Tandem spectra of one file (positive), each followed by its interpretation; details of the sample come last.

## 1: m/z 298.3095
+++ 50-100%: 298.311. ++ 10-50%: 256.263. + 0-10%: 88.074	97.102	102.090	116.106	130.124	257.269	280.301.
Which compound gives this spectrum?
[M+H]+ of C19H39NO; a weak lead is N-ethylheptadecanamide, CCCCCCCCCCCCCCCCC(=O)NCC or something close to it. Likely class: Fatty Acyls. Observed at 9.3 min.
Peak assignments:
  m/z 88.074 C4H10NO+
  m/z 97.102 C7H13+
  m/z 102.090 C5H12NO+
  m/z 116.106 C6H14NO+
  m/z 256.263 C16H34NO+ (C3H6 lost)
  m/z 298.311 C19H40NO+ (precursor)

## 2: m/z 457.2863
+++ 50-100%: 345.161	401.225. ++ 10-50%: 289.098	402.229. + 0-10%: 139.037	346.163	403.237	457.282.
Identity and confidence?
Best ion formula, uncertain: C28H42O3P+. Observed at 9.3 min.

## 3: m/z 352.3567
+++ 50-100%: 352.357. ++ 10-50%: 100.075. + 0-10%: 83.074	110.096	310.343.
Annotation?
Best ion formula, uncertain: C23H46NO+. Observed at 9.9 min.
Peak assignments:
  m/z 100.075 C5H10NO+
  m/z 110.096 C7H12N+
  m/z 310.343 C21H44N+ (C2H2O lost)
  m/z 352.357 C23H46NO+ (precursor)

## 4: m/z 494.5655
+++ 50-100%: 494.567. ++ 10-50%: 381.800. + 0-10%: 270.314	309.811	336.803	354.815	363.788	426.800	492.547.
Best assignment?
Likely inorganic or metal-containing ion. Observed at 10.7 min.

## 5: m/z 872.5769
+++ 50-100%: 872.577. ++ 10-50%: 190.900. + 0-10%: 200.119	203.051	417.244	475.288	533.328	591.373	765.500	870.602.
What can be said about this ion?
Best ion formula, uncertain: C50H83NO9P+. A better scan would help confirm this. Observed at 10.9 min.

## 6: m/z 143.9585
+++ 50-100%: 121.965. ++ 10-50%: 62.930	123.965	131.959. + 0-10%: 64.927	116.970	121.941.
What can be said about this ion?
Likely inorganic or metal-containing ion. Observed at 11.5 min.

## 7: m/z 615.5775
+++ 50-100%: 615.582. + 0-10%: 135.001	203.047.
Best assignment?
Likely inorganic or metal-containing ion. A better scan would help confirm this. Observed at 11.9 min.

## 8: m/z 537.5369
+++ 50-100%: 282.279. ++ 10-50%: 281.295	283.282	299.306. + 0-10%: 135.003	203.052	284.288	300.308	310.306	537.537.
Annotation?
[M+H]+ of C34H68N2O2; a weak lead is N-[2-(hexadecanoylamino)ethyl]hexadecanamide, CCCCCCCCCCCCCCCC(=O)NCCNC(=O)CCCCCCCCCCCCCCC or something close to it. Likely class: Fatty Acyls. Observed at 12.0 min.
Peak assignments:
  m/z 281.295 C18H37N2+
  m/z 282.279 C18H36NO+
  m/z 299.306 C18H39N2O+
  m/z 537.537 C34H69N2O2+ (precursor)
Possible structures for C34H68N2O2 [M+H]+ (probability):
  0.68 N-[2-(hexadecanoylamino)ethyl]hexadecanamide, CCCCCCCCCCCCCCCC(=O)NCCNC(=O)CCCCCCCCCCCCCCC
  0.32 something else

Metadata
Source given for the study: food metagenome
Mass spectrometer: maXis
Preparation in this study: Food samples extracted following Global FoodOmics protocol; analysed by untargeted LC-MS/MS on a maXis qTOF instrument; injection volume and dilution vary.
Method: dilution 1x
Material: blueberry kombucha
Study: GFOP - subsets - Qemistree
